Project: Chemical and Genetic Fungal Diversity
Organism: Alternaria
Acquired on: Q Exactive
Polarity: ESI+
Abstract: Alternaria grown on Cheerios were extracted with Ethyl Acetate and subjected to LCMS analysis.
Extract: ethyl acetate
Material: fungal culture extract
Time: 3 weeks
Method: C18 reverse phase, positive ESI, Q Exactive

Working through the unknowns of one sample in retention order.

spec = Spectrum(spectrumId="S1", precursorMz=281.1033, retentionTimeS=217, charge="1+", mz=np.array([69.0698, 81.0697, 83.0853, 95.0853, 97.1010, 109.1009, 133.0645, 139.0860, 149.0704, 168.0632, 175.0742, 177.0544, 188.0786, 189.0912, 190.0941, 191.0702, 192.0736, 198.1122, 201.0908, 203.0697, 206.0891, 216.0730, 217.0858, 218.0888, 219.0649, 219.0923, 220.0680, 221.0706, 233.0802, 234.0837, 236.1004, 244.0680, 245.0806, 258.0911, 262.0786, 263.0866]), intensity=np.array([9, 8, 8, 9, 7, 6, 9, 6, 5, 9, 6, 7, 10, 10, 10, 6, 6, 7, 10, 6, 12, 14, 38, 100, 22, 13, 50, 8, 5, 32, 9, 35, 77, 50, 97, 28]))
Ion formula probably C14H17O6+. Much of the strong signal is not assigned to this ion.

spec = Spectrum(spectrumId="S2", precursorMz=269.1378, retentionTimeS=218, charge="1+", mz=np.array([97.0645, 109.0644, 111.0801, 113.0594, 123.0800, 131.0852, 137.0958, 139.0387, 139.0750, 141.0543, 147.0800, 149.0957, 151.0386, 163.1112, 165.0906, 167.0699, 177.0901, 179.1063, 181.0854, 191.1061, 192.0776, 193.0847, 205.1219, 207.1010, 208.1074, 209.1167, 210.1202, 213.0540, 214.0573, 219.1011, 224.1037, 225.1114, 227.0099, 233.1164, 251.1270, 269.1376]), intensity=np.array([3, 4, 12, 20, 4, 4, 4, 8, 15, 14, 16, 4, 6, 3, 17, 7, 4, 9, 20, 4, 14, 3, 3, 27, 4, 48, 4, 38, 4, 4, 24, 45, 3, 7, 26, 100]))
Tentatively COc1cc(C(C)=CC(C)(O)C(C)O)oc(=O)c1C or a related isomer (C14H20O5, [M+H]+).
Structure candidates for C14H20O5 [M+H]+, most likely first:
- COc1cc(C(C)=CC(C)(O)C(C)O)oc(=O)c1C, p=0.19
- none of these, p=0.81
Assigned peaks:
- m/z 269.1376 C14H21O5+ (precursor)
- m/z 251.1270 C14H19O4+
- m/z 233.1164 C14H17O3+
- m/z 225.1114 C12H17O4+
- m/z 224.1037 C12H16O4+•
- m/z 219.1011 C13H15O3+
- m/z 209.1167 C12H17O3+
- m/z 207.1010 C12H15O3+
- m/z 205.1219 C13H17O2+
- m/z 193.0847 C11H13O3+
- m/z 192.0776 C11H12O3+•
- m/z 191.1061 C12H15O2+
- m/z 181.0854 C10H13O3+
- m/z 179.1063 C11H15O2+
- m/z 177.0901 C11H13O2+
- m/z 167.0699 C9H11O3+
- m/z 165.0906 C10H13O2+
- m/z 163.1112 C11H15O+
- m/z 151.0386 C8H7O3+
- m/z 149.0957 C10H13O+
- m/z 147.0800 C10H11O+
- m/z 141.0543 C7H9O3+
- m/z 139.0750 C8H11O2+
- m/z 139.0387 C7H7O3+
- m/z 137.0958 C9H13O+
- m/z 131.0852 C10H11+
- m/z 123.0800 C8H11O+
- m/z 113.0594 C6H9O2+
- m/z 111.0801 C7H11O+
- m/z 109.0644 C7H9O+
- m/z 97.0645 C6H9O+

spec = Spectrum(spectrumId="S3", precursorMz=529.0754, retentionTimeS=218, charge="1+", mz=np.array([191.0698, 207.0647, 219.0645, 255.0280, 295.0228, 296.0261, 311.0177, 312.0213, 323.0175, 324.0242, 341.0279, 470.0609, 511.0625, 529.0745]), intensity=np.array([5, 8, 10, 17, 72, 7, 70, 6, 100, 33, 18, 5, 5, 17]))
Ion formula probably C28H17O11+. This ion alone may not settle the call.
Assigned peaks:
- m/z 529.0745 C28H17O11+ (precursor)
- m/z 341.0279 C17H9O8+

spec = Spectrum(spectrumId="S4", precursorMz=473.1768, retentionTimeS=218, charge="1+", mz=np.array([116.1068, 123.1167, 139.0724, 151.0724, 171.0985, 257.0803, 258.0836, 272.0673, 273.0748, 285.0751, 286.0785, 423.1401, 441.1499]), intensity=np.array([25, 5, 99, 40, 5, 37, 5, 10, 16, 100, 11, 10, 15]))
Likely formula C23H30O9 ([M+Na]+, ion C23H30NaO9+). A better scan would help confirm this.
Assigned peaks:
- m/z 441.1499 C22H26NaO8+
- m/z 285.0751 C16H13O5+
- m/z 273.0748 C15H13O5+
- m/z 272.0673 C15H12O5+•
- m/z 257.0803 C15H13O4+
- m/z 171.0985 C7H16NaO3+
- m/z 151.0724 C7H12NaO2+
- m/z 139.0724 C6H12NaO2+
- m/z 123.1167 C9H15+

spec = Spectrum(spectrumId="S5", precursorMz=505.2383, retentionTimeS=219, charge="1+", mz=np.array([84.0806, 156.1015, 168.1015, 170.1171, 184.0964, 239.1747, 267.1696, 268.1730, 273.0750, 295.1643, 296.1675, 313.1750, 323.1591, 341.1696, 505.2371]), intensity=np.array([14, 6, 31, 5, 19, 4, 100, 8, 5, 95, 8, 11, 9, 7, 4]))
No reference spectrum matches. Formula: undetermined. Fragments with one fitting formula: 170.1171 C9H16NO2+, 156.1015 C8H14NO2+, 84.0806 C5H10N+.

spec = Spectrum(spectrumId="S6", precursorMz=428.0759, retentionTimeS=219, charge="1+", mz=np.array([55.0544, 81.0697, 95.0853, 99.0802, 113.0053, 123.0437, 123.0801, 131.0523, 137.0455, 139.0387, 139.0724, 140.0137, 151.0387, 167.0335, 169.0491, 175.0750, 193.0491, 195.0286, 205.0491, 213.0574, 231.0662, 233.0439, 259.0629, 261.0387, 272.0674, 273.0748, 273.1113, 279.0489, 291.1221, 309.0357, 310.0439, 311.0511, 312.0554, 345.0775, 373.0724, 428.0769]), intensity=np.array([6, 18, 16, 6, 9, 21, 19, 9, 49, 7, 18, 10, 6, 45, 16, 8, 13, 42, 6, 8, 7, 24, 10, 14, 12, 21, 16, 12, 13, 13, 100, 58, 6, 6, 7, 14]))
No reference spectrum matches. Formula: undetermined. Fragments with one fitting formula: 169.0491 C8H9O4+, 139.0387 C7H7O3+, 137.0455 C5H5N4O+, 123.0801 C8H11O+, 123.0437 C7H7O2+, 99.0802 C6H11O+, 95.0853 C7H11+, 81.0697 C6H9+, 55.0544 C4H7+.

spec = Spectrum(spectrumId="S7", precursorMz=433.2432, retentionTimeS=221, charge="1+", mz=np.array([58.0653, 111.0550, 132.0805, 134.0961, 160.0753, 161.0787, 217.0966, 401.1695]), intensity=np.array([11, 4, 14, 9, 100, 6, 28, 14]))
Ion formula probably C22H33N4O5+.
Structure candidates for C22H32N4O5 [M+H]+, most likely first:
- CC(C)CC1NC(=O)C(C)N(C)C(=O)CNC(=O)C(C(O)c2ccccc2)N(C)C1=O, p=0.22
- none of these, p=0.78
Assigned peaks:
- m/z 217.0966 C12H13N2O2+
- m/z 160.0753 C10H10NO+
- m/z 134.0961 C9H12N+
- m/z 132.0805 C9H10N+
- m/z 111.0550 C5H7N2O+
- m/z 58.0653 C3H8N+

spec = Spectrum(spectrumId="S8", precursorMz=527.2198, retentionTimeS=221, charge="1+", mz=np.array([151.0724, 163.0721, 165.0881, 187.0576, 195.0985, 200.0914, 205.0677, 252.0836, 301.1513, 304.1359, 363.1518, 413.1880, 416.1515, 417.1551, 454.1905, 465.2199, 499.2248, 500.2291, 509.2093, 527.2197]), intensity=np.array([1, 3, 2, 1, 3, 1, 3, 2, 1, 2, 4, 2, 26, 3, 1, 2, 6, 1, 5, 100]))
Ion formula probably C22H36N2NaO11+.
Assigned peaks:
- m/z 527.2197 C22H36N2NaO11+ (precursor)
- m/z 509.2093 C22H34N2NaO10+
- m/z 499.2248 C21H36N2NaO10+
- m/z 465.2199 C21H34N2NaO8+
- m/z 416.1515 C16H27NNaO10+
- m/z 413.1880 C17H30N2NaO8+
- m/z 363.1518 C16H24N2NaO6+
- m/z 304.1359 C11H23NNaO7+
- m/z 301.1513 C15H22N2NaO3+
- m/z 252.0836 C10H15NNaO5+
- m/z 205.0677 C6H14NaO6+
- m/z 200.0914 C9H14NO4+
- m/z 195.0985 C9H16NaO3+
- m/z 187.0576 C6H12NaO5+
- m/z 165.0881 C8H14NaO2+
- m/z 163.0721 C8H12NaO2+
- m/z 151.0724 C7H12NaO2+

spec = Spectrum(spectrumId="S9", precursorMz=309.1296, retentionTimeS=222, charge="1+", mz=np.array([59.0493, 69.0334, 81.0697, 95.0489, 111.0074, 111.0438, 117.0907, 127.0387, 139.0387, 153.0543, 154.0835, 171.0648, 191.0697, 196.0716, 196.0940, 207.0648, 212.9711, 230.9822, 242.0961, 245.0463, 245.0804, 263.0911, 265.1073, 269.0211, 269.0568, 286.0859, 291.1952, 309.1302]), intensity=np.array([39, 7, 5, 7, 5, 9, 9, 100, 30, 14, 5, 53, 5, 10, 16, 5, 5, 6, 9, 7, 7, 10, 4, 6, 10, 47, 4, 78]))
Ion formula probably C14H22NaO6+. This ion alone may not settle the call.
Assigned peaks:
- m/z 309.1302 C14H22NaO6+ (precursor)
- m/z 207.0648 C11H11O4+
- m/z 196.0716 C10H12O4+•
- m/z 191.0697 C11H11O3+
- m/z 171.0648 C8H11O4+
- m/z 153.0543 C8H9O3+
- m/z 139.0387 C7H7O3+
- m/z 127.0387 C6H7O3+
- m/z 117.0907 C6H13O2+
- m/z 111.0438 C6H7O2+
- m/z 111.0074 C5H3O3+
- m/z 95.0489 C6H7O+
- m/z 81.0697 C6H9+
- m/z 69.0334 C4H5O+
- m/z 59.0493 C3H7O+

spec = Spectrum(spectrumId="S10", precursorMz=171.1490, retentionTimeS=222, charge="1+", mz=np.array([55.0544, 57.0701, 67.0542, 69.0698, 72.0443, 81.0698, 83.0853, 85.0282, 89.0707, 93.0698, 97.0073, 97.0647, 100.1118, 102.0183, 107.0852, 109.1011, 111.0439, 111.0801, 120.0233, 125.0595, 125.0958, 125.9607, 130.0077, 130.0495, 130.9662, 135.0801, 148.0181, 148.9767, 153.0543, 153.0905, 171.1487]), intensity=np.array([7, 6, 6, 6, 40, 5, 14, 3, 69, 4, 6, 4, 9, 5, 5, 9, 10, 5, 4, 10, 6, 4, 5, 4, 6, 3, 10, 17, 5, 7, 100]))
Likely formula C9H18N2O ([M+H]+, ion C9H19N2O+).
Assigned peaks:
- m/z 171.1487 C9H19N2O+ (precursor)
- m/z 125.0958 C8H13O+
- m/z 111.0801 C7H11O+
- m/z 109.1011 C8H13+
- m/z 107.0852 C8H11+
- m/z 100.1118 C6H14N+
- m/z 97.0647 C6H9O+
- m/z 93.0698 C7H9+
- m/z 89.0707 C3H9N2O+
- m/z 83.0853 C6H11+
- m/z 81.0698 C6H9+
- m/z 72.0443 C3H6NO+
- m/z 69.0698 C5H9+
- m/z 67.0542 C5H7+
- m/z 57.0701 C4H9+
- m/z 55.0544 C4H7+

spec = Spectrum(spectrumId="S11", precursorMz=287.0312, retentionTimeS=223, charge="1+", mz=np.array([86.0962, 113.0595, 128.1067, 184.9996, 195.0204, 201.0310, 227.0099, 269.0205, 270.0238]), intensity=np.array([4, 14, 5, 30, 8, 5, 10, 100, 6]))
Ion formula probably C13H12KO5+. This ion alone may not settle the call.
Assigned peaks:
- m/z 269.0205 C13H10KO4+
- m/z 227.0099 C11H8KO3+
- m/z 201.0310 C10H10KO2+
- m/z 195.0204 C11H8KO+
- m/z 184.9996 C9H6KO2+
- m/z 113.0595 C6H9O2+

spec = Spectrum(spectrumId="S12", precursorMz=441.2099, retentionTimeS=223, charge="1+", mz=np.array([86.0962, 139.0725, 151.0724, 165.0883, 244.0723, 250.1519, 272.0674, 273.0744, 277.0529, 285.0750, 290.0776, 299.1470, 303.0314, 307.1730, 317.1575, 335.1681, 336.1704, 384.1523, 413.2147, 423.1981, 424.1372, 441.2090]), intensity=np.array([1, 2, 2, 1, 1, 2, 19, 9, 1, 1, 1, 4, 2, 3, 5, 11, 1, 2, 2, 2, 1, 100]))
Likely formula C21H30N4O5 ([M+Na]+, ion C21H30N4NaO5+).
Assigned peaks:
- m/z 441.2090 C21H30N4NaO5+ (precursor)
- m/z 423.1981 C21H28N4NaO4+
- m/z 413.2147 C20H30N4NaO4+
- m/z 384.1523 C18H23N3NaO5+
- m/z 335.1681 C14H24N4NaO4+
- m/z 317.1575 C14H22N4NaO3+
- m/z 307.1730 C13H24N4NaO3+
- m/z 299.1470 C14H20N4NaO2+
- m/z 285.0750 C16H13O5+
- m/z 277.0529 C9H10N4NaO5+
- m/z 273.0744 C15H13O5+
- m/z 272.0674 C15H12O5+•
- m/z 250.1519 C11H21N3NaO2+
- m/z 165.0883 C8H14NaO2+
- m/z 151.0724 C7H12NaO2+
- m/z 139.0725 C6H12NaO2+
- m/z 86.0962 C5H12N+

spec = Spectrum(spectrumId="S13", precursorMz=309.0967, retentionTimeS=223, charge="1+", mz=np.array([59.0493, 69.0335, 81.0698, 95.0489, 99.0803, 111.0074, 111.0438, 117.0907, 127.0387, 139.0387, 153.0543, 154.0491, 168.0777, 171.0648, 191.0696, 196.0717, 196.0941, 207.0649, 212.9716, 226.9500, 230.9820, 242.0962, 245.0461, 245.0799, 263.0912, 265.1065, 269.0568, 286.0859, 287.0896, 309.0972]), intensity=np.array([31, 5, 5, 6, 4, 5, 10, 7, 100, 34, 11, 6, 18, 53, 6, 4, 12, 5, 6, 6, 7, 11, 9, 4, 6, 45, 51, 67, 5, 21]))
Likely formula C15H16O7 ([M+H]+, ion C15H17O7+).
Assigned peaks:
- m/z 309.0972 C15H17O7+ (precursor)
- m/z 265.1065 C14H17O5+
- m/z 263.0912 C14H15O5+
- m/z 245.0799 C14H13O4+
- m/z 207.0649 C11H11O4+
- m/z 191.0696 C11H11O3+
- m/z 171.0648 C8H11O4+
- m/z 168.0777 C9H12O3+•
- m/z 153.0543 C8H9O3+
- m/z 139.0387 C7H7O3+
- m/z 127.0387 C6H7O3+
- m/z 111.0438 C6H7O2+
- m/z 111.0074 C5H3O3+
- m/z 99.0803 C6H11O+
- m/z 95.0489 C6H7O+
- m/z 81.0698 C6H9+
- m/z 69.0335 C4H5O+
- m/z 59.0493 C3H7O+

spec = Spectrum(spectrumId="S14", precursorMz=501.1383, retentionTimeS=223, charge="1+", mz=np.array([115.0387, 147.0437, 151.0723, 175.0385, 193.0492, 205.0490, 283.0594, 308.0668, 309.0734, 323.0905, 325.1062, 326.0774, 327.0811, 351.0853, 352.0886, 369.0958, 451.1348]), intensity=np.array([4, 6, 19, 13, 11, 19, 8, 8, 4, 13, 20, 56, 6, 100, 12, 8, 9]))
Likely formula C25H24O11 ([M+H]+, ion C25H25O11+).
Assigned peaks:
- m/z 369.0958 C20H17O7+
- m/z 351.0853 C20H15O6+
- m/z 326.0774 C18H14O6+•
- m/z 325.1062 C19H17O5+
- m/z 323.0905 C19H15O5+
- m/z 283.0594 C16H11O5+
- m/z 205.0490 C11H9O4+
- m/z 193.0492 C10H9O4+
- m/z 175.0385 C10H7O3+
- m/z 147.0437 C9H7O2+
- m/z 115.0387 C5H7O3+

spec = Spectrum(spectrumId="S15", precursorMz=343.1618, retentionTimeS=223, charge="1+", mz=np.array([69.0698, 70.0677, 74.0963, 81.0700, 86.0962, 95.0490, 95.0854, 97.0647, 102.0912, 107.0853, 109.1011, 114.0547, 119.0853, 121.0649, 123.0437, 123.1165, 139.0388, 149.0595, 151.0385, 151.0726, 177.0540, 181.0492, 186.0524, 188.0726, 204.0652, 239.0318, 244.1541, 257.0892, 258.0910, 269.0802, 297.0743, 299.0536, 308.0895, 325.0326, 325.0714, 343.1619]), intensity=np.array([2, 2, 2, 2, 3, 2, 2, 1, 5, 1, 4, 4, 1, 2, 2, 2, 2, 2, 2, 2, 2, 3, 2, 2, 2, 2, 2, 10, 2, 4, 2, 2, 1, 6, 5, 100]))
Ion formula probably C17H24N2NaO4+.
Assigned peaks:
- m/z 343.1619 C17H24N2NaO4+ (precursor)
- m/z 257.0892 C12H14N2NaO3+
- m/z 244.1541 C12H22NO4+
- m/z 204.0652 C11H10NO3+
- m/z 186.0524 C9H9NNaO2+
- m/z 181.0492 C9H9O4+
- m/z 177.0540 C10H9O3+
- m/z 151.0726 C7H12NaO2+
- m/z 151.0385 C8H7O3+
- m/z 149.0595 C9H9O2+
- m/z 139.0388 C7H7O3+
- m/z 123.1165 C9H15+
- m/z 123.0437 C7H7O2+
- m/z 121.0649 C8H9O+
- m/z 119.0853 C9H11+
- m/z 114.0547 C5H8NO2+
- m/z 109.1011 C8H13+
- m/z 107.0853 C8H11+
- m/z 102.0912 C5H12NO+
- m/z 97.0647 C6H9O+
- m/z 95.0854 C7H11+
- m/z 95.0490 C6H7O+
- m/z 86.0962 C5H12N+
- m/z 81.0700 C6H9+
- m/z 74.0963 C4H12N+
- m/z 69.0698 C5H9+
